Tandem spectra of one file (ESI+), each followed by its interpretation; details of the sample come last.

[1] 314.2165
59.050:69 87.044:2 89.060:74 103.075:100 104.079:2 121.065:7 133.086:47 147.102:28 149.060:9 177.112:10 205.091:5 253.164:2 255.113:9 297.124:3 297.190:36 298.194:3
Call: [M+NH4]+ of C13H28O7, probably hexaethylene glycol monomethyl ether, COCCOCCOCCOCCOCCOCCO. (p = 0.78). It comes off at 2.4 min.
Assigned peaks: 297.190 = C13H29O7+ (NH3 lost); 149.060 = C9H9O2+; 147.102 = C7H15O3+ (piece *CCOCCOCCOC); 121.065 = C8H9O+; 103.075 = C5H11O2+ (piece *CCOCCOC); 89.060 = C4H9O2+; 59.050 = C3H7O+
Candidates for C13H28O7 [M+NH4]+, with the chance of each: 0.78 hexaethylene glycol monomethyl ether, COCCOCCOCCOCCOCCOCCO; 0.22 none of these

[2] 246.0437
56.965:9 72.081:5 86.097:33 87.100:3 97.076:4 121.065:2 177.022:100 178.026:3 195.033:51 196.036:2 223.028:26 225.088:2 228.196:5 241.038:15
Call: Probably not a sample metabolite as such: calcium adduct ion, CaC11H12NO3+. (p = 0.63). It comes off at 2.4 min.

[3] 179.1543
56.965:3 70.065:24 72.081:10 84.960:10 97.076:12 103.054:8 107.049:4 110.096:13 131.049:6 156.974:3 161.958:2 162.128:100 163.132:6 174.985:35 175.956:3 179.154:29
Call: C11H19N2+; most likely C11H18N2 as [M+H]+. No structure assigned. (p = 0.73). It comes off at 2.4 min.
Assigned peaks: 179.154 = C11H19N2+ precursor; 162.128 = C11H16N+ (NH3 lost); 110.096 = C7H12N+ (C4H7N lost); 97.076 = C5H9N2+ (C6H10 lost); 72.081 = C4H10N+; 70.065 = C4H8N+

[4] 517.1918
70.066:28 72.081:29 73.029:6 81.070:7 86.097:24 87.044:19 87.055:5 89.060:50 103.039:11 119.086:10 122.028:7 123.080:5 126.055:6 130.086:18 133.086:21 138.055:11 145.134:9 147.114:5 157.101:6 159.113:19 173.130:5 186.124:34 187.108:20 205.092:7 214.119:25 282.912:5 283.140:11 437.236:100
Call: Neutral losses: SO3 to 437.236. Low-mass fragments fit 157.101 C12H13+, 145.134 C7H17N2O+, 130.086 C6H12NO2+, 119.086 C9H11+, 103.039 C4H7O3+, 89.060 C4H9O2+, 87.055 C3H7N2O+, 87.044 C4H7O2+, 86.097 C5H12N+, 81.070 C6H9+, 73.029 C3H5O2+, 72.081 C4H10N+, 70.066 C4H8N+. Possible markers: 89.060 (polyethylene glycol unit), 86.097 (leucine or isoleucine immonium), 70.066 (proline immonium). It comes off at 2.4 min.

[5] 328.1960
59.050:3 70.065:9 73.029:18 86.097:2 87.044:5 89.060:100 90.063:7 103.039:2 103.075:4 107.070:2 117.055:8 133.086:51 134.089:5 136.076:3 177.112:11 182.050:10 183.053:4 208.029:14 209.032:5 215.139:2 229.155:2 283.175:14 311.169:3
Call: [M+NH4]+ of C13H26O8, probably O=COCCOCCOCCOCCOCCOCCO. Class: Carboxylic acids and derivatives. (p = 0.73). It comes off at 2.4 min.
Assigned peaks: 283.175 = C12H27O7+ (CH3NO lost); 177.112 = C8H17O4+ (piece *CCOCCOCCOCCO); 117.055 = C5H9O3+; 103.075 = C5H11O2+; 89.060 = C4H9O2+ (piece *CCOCCO); 87.044 = C4H7O2+; 73.029 = C3H5O2+
Candidates for C13H26O8 [M+NH4]+, with the chance of each: 0.73 O=COCCOCCOCCOCCOCCOCCO; 0.27 none of these

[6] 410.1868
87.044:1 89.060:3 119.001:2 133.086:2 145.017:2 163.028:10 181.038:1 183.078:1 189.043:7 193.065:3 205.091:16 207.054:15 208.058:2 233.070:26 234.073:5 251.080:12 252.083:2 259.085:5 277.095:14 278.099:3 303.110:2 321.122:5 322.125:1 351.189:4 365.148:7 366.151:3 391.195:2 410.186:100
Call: Low-mass fragments fit 89.060 C4H9O2+, 87.044 C4H7O2+. It comes off at 2.4 min.

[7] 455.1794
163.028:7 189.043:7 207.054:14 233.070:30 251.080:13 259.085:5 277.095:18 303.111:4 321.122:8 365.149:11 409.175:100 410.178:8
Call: Reads as metal adduct ion. (p = 0.56). It comes off at 2.4 min.

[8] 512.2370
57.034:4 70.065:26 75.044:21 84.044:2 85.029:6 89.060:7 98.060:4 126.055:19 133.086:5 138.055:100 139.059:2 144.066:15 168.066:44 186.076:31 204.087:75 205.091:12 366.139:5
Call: Tentative composition C18H42NO13S+. Class: Organic sulfuric acids and derivatives. A better scan would help confirm this. (p = 0.88). It comes off at 2.4 min.
Assigned peaks: 204.087 = C8H14NO5+; 186.076 = C8H12NO4+; 168.066 = C8H10NO3+; 89.060 = C4H9O2+; 85.029 = C4H5O2+; 75.044 = C3H7O2+

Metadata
Species: Homo sapiens
Mass spectrometer: Q Exactive
Study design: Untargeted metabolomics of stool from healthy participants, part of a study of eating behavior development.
Material: stool
Clinical group: healthy
Extract: ethanol-water (9:1)
Method: C18 RP-UHPLC, Q Exactive, positive mode
Title: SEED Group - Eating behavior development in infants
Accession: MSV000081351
